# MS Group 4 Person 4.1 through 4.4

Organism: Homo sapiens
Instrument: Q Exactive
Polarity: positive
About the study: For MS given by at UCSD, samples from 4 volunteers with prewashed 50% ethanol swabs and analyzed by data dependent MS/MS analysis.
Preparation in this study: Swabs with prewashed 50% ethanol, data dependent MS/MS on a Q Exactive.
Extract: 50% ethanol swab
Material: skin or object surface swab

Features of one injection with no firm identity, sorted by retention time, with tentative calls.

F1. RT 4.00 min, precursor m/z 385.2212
strong (>30%): 95.0860 [C7H11+] 97.1016 [C7H13+] 125.0963 [C8H13O+] 189.1121 [C9H17O4+] 385.2218 [C20H33O7+ (precursor)]
medium (5-30%): 79.0548 [C6H7+] 81.0705 [C6H9+] 83.0861 [C6H11+] 93.0703 [C7H9+] 96.0904 97.0651 [C6H9O+] 99.0444 [C5H7O2+] 107.0858 [C8H11+] 109.1015 [C8H13+] 111.0807 [C7H11O+] 119.0858 [C9H11+] 123.0821 135.0804 [C9H11O+] 137.0598 [C8H9O2+] 141.0927 151.1119 [C10H15O+] 153.0548 [C8H9O3+] 159.1037 167.0703 [C9H11O3+] 175.0988 179.1070 [C11H15O2+] 227.1274 [C12H19O4+] 337.1070
Call: Ion formula probably C20H33O7+. This ion alone may not settle the call.

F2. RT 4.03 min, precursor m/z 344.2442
strong (>30%): 76.0399 [C2H6NO2+] 81.0704 [C6H9+] 95.0859 [C7H11+] 109.1015 [C8H13+] 271.2264 [C16H31O3+ (loss of C2H3NO2)]
medium (5-30%): 83.0861 [C6H11+] 85.1017 [C6H13+] 93.0703 [C7H9+] 97.1016 [C7H13+] 107.0858 [C8H11+] 113.0963 [C7H13O+] 119.0857 [C9H11+] 121.1013 [C9H13+] 123.1170 [C9H15+] 125.0961 [C8H13O+] 127.1119 [C8H15O+] 133.1011 [C10H13+] 135.1168 [C10H15+] 147.1166 [C11H15+] 161.1324 [C12H17+] 217.1950 [C16H25+] 233.1899 [C16H25O+] 235.2054 [C16H27O+] 240.2316 [C15H30NO+] 251.2005 [C16H27O2+ (loss of C2H7NO3)] 310.2374 326.2321 [C18H32NO4+ (loss of H2O)] 328.2479
Call: Ion formula probably C18H34NO5+.

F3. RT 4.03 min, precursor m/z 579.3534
strong (>30%): 89.0602 102.0679 133.0860
medium (5-30%): 80.0550 87.0446 [C4H7O2+] 117.0913 [C6H13O2+] 124.0808 146.0936 155.0984 177.1121 221.1380 579.3524 [C32H51O9+ (precursor)]
weak (<5%): 90.0635 113.0600 131.0703 [C6H11O3+] 166.0899 168.1068 188.1028 199.1255 283.1745 [C12H27O7+] 447.3463
Call: Ion formula probably C32H51O9+. This scan alone may not settle the call.

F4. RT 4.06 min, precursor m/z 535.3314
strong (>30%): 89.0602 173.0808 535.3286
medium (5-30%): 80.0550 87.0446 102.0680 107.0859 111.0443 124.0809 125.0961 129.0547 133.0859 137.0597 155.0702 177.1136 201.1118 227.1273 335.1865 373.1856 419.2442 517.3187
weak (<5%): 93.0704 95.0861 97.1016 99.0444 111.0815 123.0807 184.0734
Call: Fragments with one fitting formula: 155.0702 C8H11O3+, 133.0859 C6H13O3+, 129.0547 C6H9O3+, 125.0961 C8H13O+, 123.0807 C8H11O+, 111.0443 C6H7O2+, 107.0859 C8H11+, 99.0444 C5H7O2+, 97.1016 C7H13+, 95.0861 C7H11+, 93.0704 C7H9+, 89.0602 C4H9O2+, 87.0446 C4H7O2+. Commonly read as 133.0859 (polyethylene glycol unit), 89.0602 (polyethylene glycol unit), though other structures fit.

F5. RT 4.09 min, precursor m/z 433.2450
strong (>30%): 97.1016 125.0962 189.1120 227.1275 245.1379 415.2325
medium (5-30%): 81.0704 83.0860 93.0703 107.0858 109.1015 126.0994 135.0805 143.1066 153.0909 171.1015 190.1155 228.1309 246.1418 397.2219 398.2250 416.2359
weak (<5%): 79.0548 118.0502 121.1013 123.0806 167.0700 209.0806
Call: Probably not a sample metabolite as such: magnesium adduct ion, MgC18H39N3O5S+.

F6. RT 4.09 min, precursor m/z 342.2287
strong (>30%): 76.0399 [C2H6NO2+] 95.0860 [C7H11+] 97.1016 [C7H13+] 107.0859 [C8H11+] 109.1015 [C8H13+] 123.0806 [C8H11O+] 125.0962 [C8H13O+] 182.1175 [C10H16NO2+] 189.1120 [C9H17O4+] 240.2319 [C15H30NO+] 249.1847 [C16H25O2+ (loss of C2H7NO3)]
medium (5-30%): 81.0704 [C6H9+] 83.0861 [C6H11+] 93.0703 [C7H9+] 121.1014 [C9H13+] 133.1012 [C10H13+] 135.0806 [C9H11O+] 135.1168 [C10H15+] 171.1019 [C9H15O3+] 175.1480 [C13H19+] 193.1587 [C13H21O+] 200.1280 [C10H18NO3+] 228.1228 [C11H18NO4+] 250.1851 251.2014 [C16H27O2+ (loss of C2H5NO3)] 267.1996 268.1960 324.2168 [C18H30NO4+ (loss of H2O)]
Call: A weak lead: FA 16:2;O2 amide of glycine, C18H31NO5, [M+H]+.

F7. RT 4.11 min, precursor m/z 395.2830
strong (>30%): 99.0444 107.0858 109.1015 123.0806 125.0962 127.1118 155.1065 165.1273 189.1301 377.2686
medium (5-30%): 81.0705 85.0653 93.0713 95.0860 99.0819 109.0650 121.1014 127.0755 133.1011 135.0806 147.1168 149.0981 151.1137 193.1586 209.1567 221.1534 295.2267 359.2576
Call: Fragments with one fitting formula: 165.1273 C11H17O+, 155.1065 C9H15O2+, 147.1168 C11H15+, 135.0806 C9H11O+, 133.1011 C10H13+, 127.1118 C8H15O+, 127.0755 C7H11O2+, 125.0962 C8H13O+, 123.0806 C8H11O+, 121.1014 C9H13+, 109.1015 C8H13+, 109.0650 C7H9O+, 107.0858 C8H11+, 99.0444 C5H7O2+, 95.0860 C7H11+, 85.0653 C5H9O+, 81.0705 C6H9+.

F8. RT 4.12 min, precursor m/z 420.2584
strong (>30%): 95.0860 [C7H11+] 125.0962 [C8H13O+] 189.1120 [C9H17O4+] 213.1119 [C11H17O4+] 215.1274 [C11H19O4+] 227.1275 [C12H19O4+] 245.1378 [C12H21O5+] 385.2216 [C20H33O7+ (loss of H2O + NH3)]
medium (5-30%): 81.0705 [C6H9+] 83.0861 [C6H11+] 93.0712 97.1016 [C7H13+] 107.0859 [C8H11+] 109.1027 111.0808 [C7H11O+] 121.1015 [C9H13+] 123.0435 [C7H7O2+] 123.0822 141.0909 [C8H13O2+] 149.0963 [C10H13O+] 159.1038 [C11H13N+•] 175.0989 [C11H13NO+•] 228.1309 229.1469 [C15H19NO+•] 231.1222 [C11H19O5+] 361.2357 386.2261 403.2880
Call: Ion formula probably C20H38NO8+.

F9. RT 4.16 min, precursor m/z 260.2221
strong (>30%): 88.0762 [C4H10NO+] 106.0866 [C4H12NO2+ from *N(CCO)CCO]
medium (5-30%): 199.1692 [C12H23O2+ (loss of C2H7NO)] 260.2218 [C14H30NO3+ (precursor)]
weak (<5%): 107.0898 200.1725 242.2112
Call: Likely N,N-bis(2-hydroxyethyl)decanamide, CCCCCCCCCC(=O)N(CCO)CCO (C14H29NO3, [M+H]+). Likely class: Fatty Acyls.
Possible structures for C14H29NO3 [M+H]+ (probability): N,N-bis(2-hydroxyethyl)decanamide, CCCCCCCCCC(=O)N(CCO)CCO (0.77); something else (0.23)

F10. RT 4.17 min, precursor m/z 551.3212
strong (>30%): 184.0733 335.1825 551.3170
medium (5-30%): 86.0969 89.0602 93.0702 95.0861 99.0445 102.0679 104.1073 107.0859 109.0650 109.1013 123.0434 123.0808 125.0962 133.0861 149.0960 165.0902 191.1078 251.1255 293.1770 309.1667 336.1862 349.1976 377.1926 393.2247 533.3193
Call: Fragments with one fitting formula: 149.0960 C10H13O+, 133.0861 C6H13O3+, 125.0962 C8H13O+, 123.0808 C8H11O+, 109.1013 C8H13+, 109.0650 C7H9O+, 107.0859 C8H11+, 104.1073 C5H14NO+, 99.0445 C5H7O2+, 95.0861 C7H11+, 93.0702 C7H9+, 89.0602 C4H9O2+, 86.0969 C5H12N+. Commonly read as 133.0861 (polyethylene glycol unit), 104.1073 (choline), 89.0602 (polyethylene glycol unit), though other structures fit.

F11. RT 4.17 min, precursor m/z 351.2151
strong (>30%): 351.2143 [C18H32NaO5+ (precursor)]
medium (5-30%): 81.0705 [C6H9+] 95.0860 [C7H11+]
weak (<5%): 79.0548 [C6H7+] 85.0652 [C5H9O+] 93.0704 [C7H9+] 95.0497 [C6H7O+] 97.0653 [C6H9O+] 99.0445 [C5H7O2+] 99.0809 [C6H11O+] 105.0702 [C8H9+] 107.0857 [C8H11+] 109.0650 [C7H9O+] 109.1016 [C8H13+] 111.0807 [C7H11O+] 119.0860 [C9H11+] 121.1015 [C9H13+] 123.0806 [C8H11O+] 125.0961 [C8H13O+] 133.1011 [C10H13+] 145.1010 [C11H13+] 147.1168 [C11H15+] 149.0965 [C10H13O+] 153.0911 [C9H13O2+] 159.1168 [C12H15+] 165.0910 [C10H13O2+] 167.1067 [C10H15O2+] 333.1842
Call: Ion formula probably C18H32NaO5+. This ion alone may not settle the call.

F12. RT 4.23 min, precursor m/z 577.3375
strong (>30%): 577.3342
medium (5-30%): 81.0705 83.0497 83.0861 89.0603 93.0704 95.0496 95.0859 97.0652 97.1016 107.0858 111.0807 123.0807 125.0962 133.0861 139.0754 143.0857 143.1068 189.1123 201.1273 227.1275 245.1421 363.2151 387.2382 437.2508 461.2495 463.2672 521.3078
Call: Tentative formulas, best first: C32H49O9+ 0.84. Assuming C32H49O9+: main product ions: 463.2672 C26H39O7+, 387.2382 C20H35O7+, 363.2151 C21H31O5+, 227.1275 C12H19O4+, 201.1273 C14H17O+, 189.1123 C9H17O4+, 143.1068 C8H15O2+, 143.0857 C11H11+, 139.0754 C8H11O2+, 125.0962 C8H13O+, 123.0807 C8H11O+, 111.0807 C7H11O+, 107.0858 C8H11+, 97.1016 C7H13+, 97.0652 C6H9O+, 95.0859 C7H11+, 95.0496 C6H7O+, 93.0704 C7H9+, 83.0861 C6H11+, 83.0497 C5H7O+, 81.0705 C6H9+.

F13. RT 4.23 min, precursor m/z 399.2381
strong (>30%): 83.0861 [C6H11+] 97.1016 [C7H13+] 99.0444 [C5H7O2+] 107.0858 [C8H11+] 109.1015 [C8H13+] 125.0962 [C8H13O+] 189.1120 [C9H17O4+] 227.1273 [C12H19O4+] 399.2393 [C21H35O7+ (precursor)]
medium (5-30%): 79.0548 [C6H7+] 81.0705 [C6H9+] 93.0704 [C7H9+] 95.0495 [C6H7O+] 95.0860 [C7H11+] 97.0652 [C6H9O+] 109.0650 [C7H9O+] 111.0808 [C7H11O+] 119.0856 [C9H11+] 121.1015 [C9H13+] 123.0806 [C8H11O+] 133.1012 [C10H13+] 135.0803 [C9H11O+] 155.1065 [C9H15O2+] 167.0726 171.1016 [C9H15O3+] 173.1175 [C9H17O3+] 245.1420 365.2329
Call: Likely formula C21H34O7 ([M+H]+, ion C21H35O7+).

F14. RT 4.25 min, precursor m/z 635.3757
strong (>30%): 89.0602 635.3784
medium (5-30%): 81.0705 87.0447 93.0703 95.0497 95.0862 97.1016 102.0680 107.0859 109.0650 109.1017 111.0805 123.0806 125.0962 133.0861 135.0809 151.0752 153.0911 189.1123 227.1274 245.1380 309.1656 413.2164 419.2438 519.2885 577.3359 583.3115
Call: Fragments with one fitting formula: 135.0809 C9H11O+, 133.0861 C6H13O3+, 125.0962 C8H13O+, 123.0806 C8H11O+, 111.0805 C7H11O+, 109.1017 C8H13+, 109.0650 C7H9O+, 107.0859 C8H11+, 97.1016 C7H13+, 95.0862 C7H11+, 95.0497 C6H7O+, 93.0703 C7H9+, 89.0602 C4H9O2+, 87.0447 C4H7O2+, 81.0705 C6H9+. Commonly read as 133.0861 (polyethylene glycol unit), 89.0602 (polyethylene glycol unit), though other structures fit.

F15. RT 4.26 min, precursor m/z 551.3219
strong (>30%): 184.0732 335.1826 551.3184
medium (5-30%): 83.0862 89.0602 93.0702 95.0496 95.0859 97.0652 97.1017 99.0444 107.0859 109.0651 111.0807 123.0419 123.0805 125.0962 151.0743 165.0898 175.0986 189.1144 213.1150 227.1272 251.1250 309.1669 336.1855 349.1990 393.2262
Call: Fragments with one fitting formula: 125.0962 C8H13O+, 123.0805 C8H11O+, 111.0807 C7H11O+, 109.0651 C7H9O+, 107.0859 C8H11+, 99.0444 C5H7O2+, 97.1017 C7H13+, 97.0652 C6H9O+, 95.0859 C7H11+, 95.0496 C6H7O+, 93.0702 C7H9+, 89.0602 C4H9O2+, 83.0862 C6H11+. Commonly read as 89.0602 (polyethylene glycol unit), though other structures fit.

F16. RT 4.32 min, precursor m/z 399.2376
strong (>30%): 97.1016 [C7H13+] 109.1015 [C8H13+] 125.0962 [C8H13O+] 189.1120 [C9H17O4+] 227.1276 [C12H19O4+] 399.2379 [C21H35O7+ (precursor)]
medium (5-30%): 79.0548 [C6H7+] 81.0704 [C6H9+] 83.0861 [C6H11+] 91.0548 [C7H7+] 93.0704 [C7H9+] 95.0860 [C7H11+] 98.1049 99.0455 107.0859 [C8H11+] 110.1061 111.0807 [C7H11O+] 119.0858 [C9H11+] 126.1011 135.0806 [C9H11O+] 137.0979 153.0907 [C9H13O2+] 155.1066 [C9H15O2+] 171.1017 [C9H15O3+] 173.1174 [C9H17O3+] 190.1181 228.1314 240.2320
Call: Likely formula C21H34O7 ([M+H]+, ion C21H35O7+).

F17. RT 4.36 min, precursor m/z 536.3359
strong (>30%): 184.0733 [C5H15NO4P+]
medium (5-30%): 86.0959 [C5H12N+] 104.1073 [C5H14NO+] 185.0769 518.3238 [C26H49NO7P+ (loss of H2O)] 519.3290 536.3288 [C26H51NO8P+ (precursor)]
weak (<5%): 124.9999 [C2H6O4P+] 125.0962
Call: A weak lead: LPC 18:2;O, C26H50NO8P, [M+H]+.

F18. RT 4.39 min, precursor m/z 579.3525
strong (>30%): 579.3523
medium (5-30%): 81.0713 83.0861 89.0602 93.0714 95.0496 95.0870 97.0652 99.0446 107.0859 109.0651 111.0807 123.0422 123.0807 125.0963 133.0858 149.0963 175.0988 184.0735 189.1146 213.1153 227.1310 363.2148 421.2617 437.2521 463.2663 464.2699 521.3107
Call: Fragments with one fitting formula: 149.0963 C10H13O+, 133.0858 C6H13O3+, 125.0963 C8H13O+, 123.0807 C8H11O+, 111.0807 C7H11O+, 109.0651 C7H9O+, 107.0859 C8H11+, 99.0446 C5H7O2+, 97.0652 C6H9O+, 95.0496 C6H7O+, 89.0602 C4H9O2+, 83.0861 C6H11+. Commonly read as 133.0858 (polyethylene glycol unit), 89.0602 (polyethylene glycol unit), though other structures fit.

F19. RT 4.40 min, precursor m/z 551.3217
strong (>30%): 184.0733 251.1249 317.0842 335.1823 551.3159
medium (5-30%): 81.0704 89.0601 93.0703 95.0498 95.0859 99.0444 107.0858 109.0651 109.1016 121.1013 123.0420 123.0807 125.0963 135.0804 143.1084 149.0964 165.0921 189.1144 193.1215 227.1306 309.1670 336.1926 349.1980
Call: Fragments with one fitting formula: 149.0964 C10H13O+, 135.0804 C9H11O+, 125.0963 C8H13O+, 123.0807 C8H11O+, 121.1013 C9H13+, 109.1016 C8H13+, 109.0651 C7H9O+, 107.0858 C8H11+, 99.0444 C5H7O2+, 95.0859 C7H11+, 95.0498 C6H7O+, 93.0703 C7H9+, 89.0601 C4H9O2+, 81.0704 C6H9+. Commonly read as 89.0601 (polyethylene glycol unit), though other structures fit.
